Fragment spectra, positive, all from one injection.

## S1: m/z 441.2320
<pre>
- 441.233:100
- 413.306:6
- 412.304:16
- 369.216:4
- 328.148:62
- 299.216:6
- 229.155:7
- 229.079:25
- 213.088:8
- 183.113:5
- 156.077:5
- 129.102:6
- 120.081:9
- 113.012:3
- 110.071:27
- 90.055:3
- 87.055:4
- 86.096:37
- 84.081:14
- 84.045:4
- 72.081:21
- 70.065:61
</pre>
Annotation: Best ion formula, uncertain: C18H34N4NaO7+. (p = 0.51). RT 1.9 min.
Assigned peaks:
- 441.233: C18H34N4NaO7+ precursor
- 328.148: C12H23N3NaO6+ (loss of C6H11NO)
- 229.155: C11H21N2O3+
- 229.079: C7H14N2NaO5+
- 183.113: C9H15N2O2+
- 156.077: C6H10N3O2+
- 120.081: C8H10N+
- 110.071: C5H8N3+
- 90.055: C3H8NO2+
- 87.055: C3H7N2O+
- 86.096: C5H12N+
- 84.081: C5H10N+
- 84.045: C4H6NO+
- 72.081: C4H10N+
- 70.065: C4H8N+

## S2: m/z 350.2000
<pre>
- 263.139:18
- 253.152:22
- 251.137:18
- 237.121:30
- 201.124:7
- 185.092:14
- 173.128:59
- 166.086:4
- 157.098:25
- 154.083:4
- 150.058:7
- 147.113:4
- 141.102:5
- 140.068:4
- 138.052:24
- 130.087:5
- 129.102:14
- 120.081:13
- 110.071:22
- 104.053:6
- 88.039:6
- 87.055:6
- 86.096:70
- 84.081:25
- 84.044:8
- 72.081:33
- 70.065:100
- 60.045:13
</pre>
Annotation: Fragments with one fitting formula: 141.102 C7H13N2O+, 120.081 C8H10N+, 110.071 C5H8N3+, 88.039 C3H6NO2+, 87.055 C3H7N2O+, 86.096 C5H12N+, 84.081 C5H10N+, 84.044 C4H6NO+, 72.081 C4H10N+, 70.065 C4H8N+, 60.045 C2H6NO+. Often a marker: 110.071 (histidine immonium), 86.096 (leucine or isoleucine immonium), 84.081 (lysine or pipecolate immonium); isomers are possible. RT 1.9 min.

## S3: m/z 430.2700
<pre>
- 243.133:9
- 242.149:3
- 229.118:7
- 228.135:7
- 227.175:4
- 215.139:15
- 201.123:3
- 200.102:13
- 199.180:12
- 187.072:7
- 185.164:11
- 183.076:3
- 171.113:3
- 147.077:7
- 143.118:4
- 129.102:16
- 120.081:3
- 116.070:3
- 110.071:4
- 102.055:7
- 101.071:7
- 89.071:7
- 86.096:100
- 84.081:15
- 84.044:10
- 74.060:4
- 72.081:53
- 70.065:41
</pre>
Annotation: Candidate ion formulas, none certain: C24H36N3O4+, score 0.57. The first would be C24H35N3O4 as [M+H]+. Assuming C24H36N3O4+: assigned ions: 243.133 C11H19N2O4+, 229.118 C10H17N2O4+, 215.139 C10H19N2O3+, 200.102 C8H14N3O3+, 199.180 C11H23N2O+, 187.072 C7H11N2O4+, 185.164 C10H21N2O+, 147.077 C5H11N2O3+, 102.055 C4H8NO2+, 101.071 C4H9N2O+, 89.071 C3H9N2O+, 86.096 C5H12N+, 84.081 C5H10N+, 84.044 C4H6NO+, 74.060 C3H8NO+, 72.081 C4H10N+, 70.065 C4H8N+. RT 1.9 min.

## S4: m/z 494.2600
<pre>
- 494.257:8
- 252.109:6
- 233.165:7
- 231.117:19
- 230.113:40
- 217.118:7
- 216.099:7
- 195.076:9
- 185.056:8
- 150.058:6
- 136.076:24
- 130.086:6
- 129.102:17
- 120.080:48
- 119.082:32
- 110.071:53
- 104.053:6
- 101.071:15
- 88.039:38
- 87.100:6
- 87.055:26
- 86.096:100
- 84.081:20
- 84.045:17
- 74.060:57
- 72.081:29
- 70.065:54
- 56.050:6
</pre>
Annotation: Ion C21H37N5NaO7+, likely [M+Na]+ of C21H37N5O7; structure open. Another ion of the same compound would help confirm this. (p = 0.71). RT 1.9 min.
Assigned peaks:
- 494.257: C21H37N5NaO7+ precursor
- 252.109: C10H14N5O3+
- 233.165: C14H21N2O+
- 230.113: C9H16N3O4+
- 217.118: C9H17N2O4+
- 216.099: C11H15NNaO2+
- 195.076: C9H11N2O3+
- 185.056: C7H9N2O4+
- 136.076: C8H10NO+
- 130.086: C6H12NO2+
- 120.080: C8H10N+
- 119.082: C4H11N2O2+
- 110.071: C5H8N3+
- 101.071: C4H9N2O+
- 88.039: C3H6NO2+
- 87.055: C3H7N2O+
- 86.096: C5H12N+
- 84.081: C5H10N+
- 84.045: C4H6NO+
- 74.060: C3H8NO+
- 72.081: C4H10N+
- 70.065: C4H8N+
- 56.050: C3H6N+

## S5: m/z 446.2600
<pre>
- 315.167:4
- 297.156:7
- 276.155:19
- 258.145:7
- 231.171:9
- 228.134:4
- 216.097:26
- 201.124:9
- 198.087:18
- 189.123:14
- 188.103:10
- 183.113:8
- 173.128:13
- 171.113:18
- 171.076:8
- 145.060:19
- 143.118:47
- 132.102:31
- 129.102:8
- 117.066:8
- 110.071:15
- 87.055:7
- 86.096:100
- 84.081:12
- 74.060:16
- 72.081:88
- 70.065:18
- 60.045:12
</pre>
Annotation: Best ion formula, uncertain: C19H36N5O7+. (p = 0.84). RT 2.0 min.
Assigned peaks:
- 315.167: C13H23N4O5+ (loss of C6H13NO2)
- 297.156: C13H21N4O4+ (loss of C6H15NO3)
- 276.155: C11H22N3O5+ (loss of C8H14N2O2)
- 258.145: C11H20N3O4+ (loss of C8H16N2O3)
- 231.171: C11H23N2O3+
- 228.134: C10H18N3O3+
- 216.097: C8H14N3O4+
- 201.124: C9H17N2O3+
- 198.087: C8H12N3O3+
- 189.123: C8H17N2O3+
- 188.103: C7H14N3O3+
- 183.113: C9H15N2O2+
- 173.128: C8H17N2O2+
- 171.113: C8H15N2O2+
- 171.076: C7H11N2O3+
- 145.060: C5H9N2O3+
- 143.118: C7H15N2O+
- 132.102: C6H14NO2+
- 117.066: C4H9N2O2+
- 110.071: C5H8N3+
- 87.055: C3H7N2O+
- 86.096: C5H12N+
- 84.081: C5H10N+
- 74.060: C3H8NO+
- 72.081: C4H10N+
- 70.065: C4H8N+
- 60.045: C2H6NO+

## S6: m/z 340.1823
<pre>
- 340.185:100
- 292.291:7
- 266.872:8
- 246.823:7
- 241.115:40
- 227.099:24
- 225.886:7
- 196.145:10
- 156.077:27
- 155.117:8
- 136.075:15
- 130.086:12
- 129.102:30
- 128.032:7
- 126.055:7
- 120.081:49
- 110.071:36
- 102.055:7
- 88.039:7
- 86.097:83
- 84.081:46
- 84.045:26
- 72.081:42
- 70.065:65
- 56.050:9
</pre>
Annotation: Ion C14H27N3NaO5+, likely [M+Na]+ of C14H27N3O5; structure open. (p = 0.73). RT 2.0 min.
Assigned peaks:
- 340.185: C14H27N3NaO5+ precursor
- 241.115: C9H18N2NaO4+ (loss of C5H9NO)
- 227.099: C8H16N2NaO4+ (loss of C6H11NO)
- 196.145: C10H18N3O+ (loss of C4H9NaO4)
- 156.077: C6H10N3O2+ (loss of C8H17NaO3)
- 155.117: C8H15N2O+ (loss of C6H12NNaO4)
- 136.075: C8H10NO+
- 130.086: C6H12NO2+
- 128.032: C3H7NNaO3+
- 126.055: C6H8NO2+
- 120.081: C8H10N+
- 110.071: C5H8N3+
- 102.055: C4H8NO2+
- 88.039: C3H6NO2+
- 86.097: C5H12N+
- 84.081: C5H10N+
- 84.045: C4H6NO+
- 72.081: C4H10N+
- 70.065: C4H8N+
- 56.050: C3H6N+

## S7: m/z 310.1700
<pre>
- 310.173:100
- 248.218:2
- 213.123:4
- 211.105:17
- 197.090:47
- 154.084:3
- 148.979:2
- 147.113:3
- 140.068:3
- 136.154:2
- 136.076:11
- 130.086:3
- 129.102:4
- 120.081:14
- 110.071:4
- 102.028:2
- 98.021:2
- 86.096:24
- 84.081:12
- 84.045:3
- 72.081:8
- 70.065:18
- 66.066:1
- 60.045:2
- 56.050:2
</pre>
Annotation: Fragments with one fitting formula: 147.113 C6H15N2O2+, 120.081 C8H10N+, 110.071 C5H8N3+, 86.096 C5H12N+, 84.081 C5H10N+, 84.045 C4H6NO+, 72.081 C4H10N+, 70.065 C4H8N+, 56.050 C3H6N+. Often a marker: 120.081 (phenylalanine immonium), 86.096 (leucine or isoleucine immonium), 84.081 (lysine or pipecolate immonium); isomers are possible. RT 2.0 min.

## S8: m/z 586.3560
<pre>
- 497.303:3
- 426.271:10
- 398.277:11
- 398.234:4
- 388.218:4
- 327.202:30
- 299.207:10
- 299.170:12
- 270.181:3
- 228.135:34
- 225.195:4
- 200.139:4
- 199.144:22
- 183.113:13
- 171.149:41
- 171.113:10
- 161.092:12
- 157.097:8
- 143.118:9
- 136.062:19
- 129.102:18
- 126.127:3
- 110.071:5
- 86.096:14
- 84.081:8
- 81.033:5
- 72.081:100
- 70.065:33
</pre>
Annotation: Best ion formula, uncertain: C26H48N7O8+. (p = 0.71). RT 2.0 min.
Assigned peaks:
- 426.271: C20H36N5O5+ (loss of C6H12N2O3)
- 398.277: C19H36N5O4+ (loss of C7H12N2O4)
- 299.207: C14H27N4O3+
- 228.135: C10H18N3O3+
- 200.139: C9H18N3O2+
- 199.144: C10H19N2O2+
- 183.113: C9H15N2O2+
- 171.149: C9H19N2O+
- 171.113: C8H15N2O2+
- 161.092: C6H13N2O3+
- 157.097: C7H13N2O2+
- 143.118: C7H15N2O+
- 136.062: C5H6N5+
- 110.071: C5H8N3+
- 86.096: C5H12N+
- 84.081: C5H10N+
- 81.033: C5H5O+
- 72.081: C4H10N+
- 70.065: C4H8N+

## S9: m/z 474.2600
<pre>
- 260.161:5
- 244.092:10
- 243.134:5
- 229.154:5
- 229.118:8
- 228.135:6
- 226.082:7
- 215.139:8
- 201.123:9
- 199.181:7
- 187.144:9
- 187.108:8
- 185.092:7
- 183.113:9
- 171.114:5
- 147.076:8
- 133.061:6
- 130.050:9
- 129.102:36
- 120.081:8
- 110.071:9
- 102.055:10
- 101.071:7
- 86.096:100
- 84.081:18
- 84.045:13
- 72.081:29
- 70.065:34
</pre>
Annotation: Candidate ion formulas, none certain: C25H36N3O6+, score 0.13. Fragments with one fitting formula: 147.076 C5H11N2O3+, 130.050 C5H8NO3+, 120.081 C8H10N+, 110.071 C5H8N3+, 102.055 C4H8NO2+, 101.071 C4H9N2O+, 86.096 C5H12N+, 84.081 C5H10N+, 84.045 C4H6NO+, 72.081 C4H10N+, 70.065 C4H8N+. Often a marker: 86.096 (leucine or isoleucine immonium), 84.081 (lysine or pipecolate immonium), 70.065 (proline immonium); isomers are possible. RT 2.0 min.

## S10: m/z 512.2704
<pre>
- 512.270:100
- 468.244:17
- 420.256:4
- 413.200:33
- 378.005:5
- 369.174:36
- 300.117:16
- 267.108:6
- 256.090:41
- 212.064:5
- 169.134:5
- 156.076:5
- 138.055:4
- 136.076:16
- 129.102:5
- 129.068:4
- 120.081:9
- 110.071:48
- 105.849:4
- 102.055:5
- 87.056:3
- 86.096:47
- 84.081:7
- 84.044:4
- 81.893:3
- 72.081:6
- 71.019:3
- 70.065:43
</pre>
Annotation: Best ion formula, uncertain: C21H39N5NaO8+. (p = 0.69). RT 2.0 min.
Assigned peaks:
- 512.270: C21H39N5NaO8+ precursor
- 413.200: C16H30N4NaO7+ (loss of C5H9NO)
- 369.174: C14H26N4NaO6+ (loss of C7H13NO2)
- 300.117: C10H19N3NaO6+
- 256.090: C8H15N3NaO5+
- 212.064: C6H11N3NaO4+
- 169.134: C9H17N2O+
- 156.076: C6H10N3O2+
- 138.055: C7H8NO2+
- 136.076: C8H10NO+
- 120.081: C8H10N+
- 110.071: C5H8N3+
- 102.055: C4H8NO2+
- 87.056: C3H7N2O+
- 86.096: C5H12N+
- 84.081: C5H10N+
- 84.044: C4H6NO+
- 72.081: C4H10N+
- 70.065: C4H8N+

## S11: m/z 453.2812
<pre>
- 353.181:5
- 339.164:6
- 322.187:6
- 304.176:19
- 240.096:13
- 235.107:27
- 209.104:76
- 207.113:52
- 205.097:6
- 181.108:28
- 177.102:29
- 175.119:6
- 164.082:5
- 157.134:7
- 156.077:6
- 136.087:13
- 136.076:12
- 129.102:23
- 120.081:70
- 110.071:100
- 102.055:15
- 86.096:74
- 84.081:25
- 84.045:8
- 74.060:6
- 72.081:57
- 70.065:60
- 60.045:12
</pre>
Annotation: Ion C21H37N6O5+, likely [M+H]+ of C21H36N6O5; structure open. Likely class: Polypeptides. (p = 0.89). RT 2.0 min.
Assigned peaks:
- 353.181: C16H25N4O5+ (loss of C5H12N2)
- 322.187: C15H24N5O3+ (loss of C6H13NO2)
- 304.176: C15H22N5O2+ (loss of C6H15NO3)
- 240.096: C8H12N6O3+•
- 235.107: C12H15N2O3+
- 209.104: C9H13N4O2+
- 207.113: C11H15N2O2+
- 205.097: C11H13N2O2+
- 181.108: C8H13N4O+
- 177.102: C10H13N2O+
- 175.119: C6H15N4O2+
- 164.082: C8H10N3O+
- 157.134: C8H17N2O+
- 156.077: C6H10N3O2+
- 136.087: C7H10N3+
- 136.076: C8H10NO+
- 120.081: C8H10N+
- 110.071: C5H8N3+
- 102.055: C4H8NO2+
- 86.096: C5H12N+
- 84.081: C5H10N+
- 84.045: C4H6NO+
- 74.060: C3H8NO+
- 72.081: C4H10N+
- 70.065: C4H8N+
- 60.045: C2H6NO+

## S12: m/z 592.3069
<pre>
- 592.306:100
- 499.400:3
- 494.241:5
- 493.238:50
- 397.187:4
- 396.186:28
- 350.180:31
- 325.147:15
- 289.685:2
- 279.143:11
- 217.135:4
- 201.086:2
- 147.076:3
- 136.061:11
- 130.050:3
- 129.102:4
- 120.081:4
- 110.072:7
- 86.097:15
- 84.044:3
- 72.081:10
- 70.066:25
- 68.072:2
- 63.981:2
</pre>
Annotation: Best ion formula, uncertain: C25H43N7NaO8+. (p = 0.59). RT 2.0 min.
Assigned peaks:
- 592.306: C25H43N7NaO8+ precursor
- 493.238: C20H34N6NaO7+ (loss of C5H9NO)
- 396.186: C15H27N5NaO6+ (loss of C10H16N2O2)
- 279.143: C11H20N4NaO3+
- 147.076: C5H11N2O3+
- 136.061: C5H6N5+
- 130.050: C5H8NO3+
- 120.081: C8H10N+
- 110.072: C5H8N3+
- 86.097: C5H12N+
- 84.044: C4H6NO+
- 72.081: C4H10N+
- 70.066: C4H8N+

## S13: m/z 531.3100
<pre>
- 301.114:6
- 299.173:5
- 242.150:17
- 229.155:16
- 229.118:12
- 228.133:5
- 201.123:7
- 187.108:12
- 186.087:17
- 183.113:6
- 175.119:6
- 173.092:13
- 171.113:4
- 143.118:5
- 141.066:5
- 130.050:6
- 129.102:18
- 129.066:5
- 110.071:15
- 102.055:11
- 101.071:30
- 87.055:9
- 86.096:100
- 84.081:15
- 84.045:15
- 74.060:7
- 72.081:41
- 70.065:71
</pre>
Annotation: Best ion formula, uncertain: C23H43N6O8+. (p = 0.65). RT 2.0 min.
Assigned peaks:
- 301.114: C11H17N4O6+
- 242.150: C11H20N3O3+
- 229.155: C11H21N2O3+
- 229.118: C10H17N2O4+
- 228.133: C10H18N3O3+
- 201.123: C9H17N2O3+
- 187.108: C8H15N2O3+
- 186.087: C7H12N3O3+
- 183.113: C9H15N2O2+
- 175.119: C6H15N4O2+
- 173.092: C7H13N2O3+
- 171.113: C8H15N2O2+
- 143.118: C7H15N2O+
- 141.066: C6H9N2O2+
- 130.050: C5H8NO3+
- 129.066: C5H9N2O2+
- 110.071: C5H8N3+
- 102.055: C4H8NO2+
- 101.071: C4H9N2O+
- 87.055: C3H7N2O+
- 86.096: C5H12N+
- 84.081: C5H10N+
- 84.045: C4H6NO+
- 74.060: C3H8NO+
- 72.081: C4H10N+
- 70.065: C4H8N+

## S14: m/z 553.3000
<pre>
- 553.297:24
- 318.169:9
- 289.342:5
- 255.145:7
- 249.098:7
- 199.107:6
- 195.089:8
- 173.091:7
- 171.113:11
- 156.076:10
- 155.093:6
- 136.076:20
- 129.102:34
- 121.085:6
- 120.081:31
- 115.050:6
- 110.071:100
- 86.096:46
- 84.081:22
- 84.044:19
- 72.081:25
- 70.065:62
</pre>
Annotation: Fragments with one fitting formula: 173.091 C7H13N2O3+, 171.113 C8H15N2O2+, 156.076 C6H10N3O2+, 155.093 C6H11N4O+, 136.076 C8H10NO+, 120.081 C8H10N+, 115.050 C4H7N2O2+, 110.071 C5H8N3+, 86.096 C5H12N+, 84.081 C5H10N+, 84.044 C4H6NO+, 72.081 C4H10N+, 70.065 C4H8N+. Often a marker: 136.076 (tyrosine immonium), 120.081 (phenylalanine immonium), 110.071 (histidine immonium); isomers are possible. RT 2.0 min.

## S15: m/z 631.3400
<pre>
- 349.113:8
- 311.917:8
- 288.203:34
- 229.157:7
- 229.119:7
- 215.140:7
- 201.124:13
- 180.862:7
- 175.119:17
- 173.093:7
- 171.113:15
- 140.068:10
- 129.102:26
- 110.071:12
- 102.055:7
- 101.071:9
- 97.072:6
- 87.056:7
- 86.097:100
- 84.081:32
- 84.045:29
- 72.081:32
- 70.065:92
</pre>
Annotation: Ion C26H47N8O10+, likely [M+H]+ of C26H46N8O10; structure open. (p = 0.87). RT 2.0 min.
Assigned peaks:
- 349.113: C14H21O10+
- 288.203: C12H26N5O3+
- 201.124: C9H17N2O3+
- 175.119: C6H15N4O2+
- 173.093: C7H13N2O3+
- 171.113: C8H15N2O2+
- 110.071: C5H8N3+
- 102.055: C4H8NO2+
- 101.071: C4H9N2O+
- 87.056: C3H7N2O+
- 86.097: C5H12N+
- 84.081: C5H10N+
- 84.045: C4H6NO+
- 72.081: C4H10N+
- 70.065: C4H8N+

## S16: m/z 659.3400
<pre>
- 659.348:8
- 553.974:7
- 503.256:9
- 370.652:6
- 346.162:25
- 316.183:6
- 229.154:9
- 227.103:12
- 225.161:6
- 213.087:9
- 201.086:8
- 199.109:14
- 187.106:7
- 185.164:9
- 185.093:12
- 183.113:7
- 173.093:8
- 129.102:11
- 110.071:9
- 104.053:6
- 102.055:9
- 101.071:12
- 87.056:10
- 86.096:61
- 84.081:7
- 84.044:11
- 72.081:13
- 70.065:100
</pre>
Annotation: Best ion formula, uncertain: C32H47N6O9+. This spectrum alone may not be enough to confirm it. (p = 0.58). RT 2.1 min.
Assigned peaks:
- 503.256: C30H35N2O5+ (loss of C2H12N4O4)
- 316.183: C9H26N5O7+
- 229.154: C11H21N2O3+
- 225.161: C12H21N2O2+
- 213.087: C9H13N2O4+
- 201.086: C8H13N2O4+
- 199.109: C9H15N2O3+
- 185.164: C10H21N2O+
- 183.113: C9H15N2O2+
- 173.093: C7H13N2O3+
- 110.071: C5H8N3+
- 102.055: C4H8NO2+
- 101.071: C4H9N2O+
- 87.056: C3H7N2O+
- 86.096: C5H12N+
- 84.081: C5H10N+
- 84.044: C4H6NO+
- 72.081: C4H10N+
- 70.065: C4H8N+

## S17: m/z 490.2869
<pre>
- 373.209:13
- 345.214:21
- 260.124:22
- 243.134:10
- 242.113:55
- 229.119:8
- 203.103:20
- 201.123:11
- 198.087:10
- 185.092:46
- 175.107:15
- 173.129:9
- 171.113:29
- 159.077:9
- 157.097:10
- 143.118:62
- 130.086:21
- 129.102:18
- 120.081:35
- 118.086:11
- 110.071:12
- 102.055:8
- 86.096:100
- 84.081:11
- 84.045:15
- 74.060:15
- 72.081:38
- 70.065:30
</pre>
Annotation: Ion C21H40N5O8+, likely [M+H]+ of C21H39N5O8; structure open. (p = 0.89). RT 2.1 min.
Assigned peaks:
- 345.214: C15H29N4O5+ (loss of C6H11NO3)
- 260.124: C10H18N3O5+
- 243.134: C11H19N2O4+
- 242.113: C10H16N3O4+
- 229.119: C10H17N2O4+
- 203.103: C8H15N2O4+
- 201.123: C9H17N2O3+
- 198.087: C8H12N3O3+
- 185.092: C8H13N2O3+
- 175.107: C7H15N2O3+
- 173.129: C8H17N2O2+
- 171.113: C8H15N2O2+
- 159.077: C6H11N2O3+
- 157.097: C7H13N2O2+
- 143.118: C7H15N2O+
- 130.086: C6H12NO2+
- 120.081: C8H10N+
- 118.086: C5H12NO2+
- 110.071: C5H8N3+
- 102.055: C4H8NO2+
- 86.096: C5H12N+
- 84.081: C5H10N+
- 84.045: C4H6NO+
- 74.060: C3H8NO+
- 72.081: C4H10N+
- 70.065: C4H8N+

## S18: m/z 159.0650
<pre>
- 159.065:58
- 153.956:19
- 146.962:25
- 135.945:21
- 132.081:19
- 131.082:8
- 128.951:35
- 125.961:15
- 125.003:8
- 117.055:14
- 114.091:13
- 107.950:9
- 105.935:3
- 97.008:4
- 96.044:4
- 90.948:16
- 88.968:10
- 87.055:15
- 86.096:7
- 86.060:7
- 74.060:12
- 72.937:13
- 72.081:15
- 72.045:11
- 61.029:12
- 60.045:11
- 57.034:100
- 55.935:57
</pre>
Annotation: Best ion formula, uncertain: C7H11O4+. RT 2.1 min.

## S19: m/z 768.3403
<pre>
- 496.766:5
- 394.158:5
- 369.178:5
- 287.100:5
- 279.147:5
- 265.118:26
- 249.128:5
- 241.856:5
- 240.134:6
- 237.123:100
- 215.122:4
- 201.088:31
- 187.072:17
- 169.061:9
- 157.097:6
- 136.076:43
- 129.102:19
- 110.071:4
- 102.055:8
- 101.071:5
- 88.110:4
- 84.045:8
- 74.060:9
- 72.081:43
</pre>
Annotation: Ion C33H50N7O14+, likely [M+H]+ of C33H49N7O14; structure open. Likely class: Polypeptides. (p = 0.86). RT 2.1 min.
Structure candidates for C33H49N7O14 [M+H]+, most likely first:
- CC(NC(=O)C(CCC(=O)O)NC(=O)C(NC(=O)CNC(=O)C(CCC(=O)O)NC(=O)C(Cc1ccc(O)cc1)NC(=O)C(N)C(C)O)C(C)C)C(=O)O (in silico) 0.17
- something else 0.83
Assigned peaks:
- 265.118: C13H17N2O4+
- 249.128: C18H17O+
- 240.134: C11H18N3O3+
- 237.123: C12H17N2O3+
- 201.088: C9H9N6+
- 169.061: C7H9N2O3+
- 157.097: C7H13N2O2+
- 136.076: C8H10NO+
- 110.071: C5H8N3+
- 102.055: C4H8NO2+
- 101.071: C4H9N2O+
- 84.045: C4H6NO+
- 74.060: C3H8NO+
- 72.081: C4H10N+

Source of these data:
Species: Mus musculus
Mass spectrometer: Q Exactive
Method: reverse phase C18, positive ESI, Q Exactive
Extract: methanol-water (1:1)
Material: jejunum
Project: ABX 3D Mouse Plates 1-16
Tags: 3DMouse
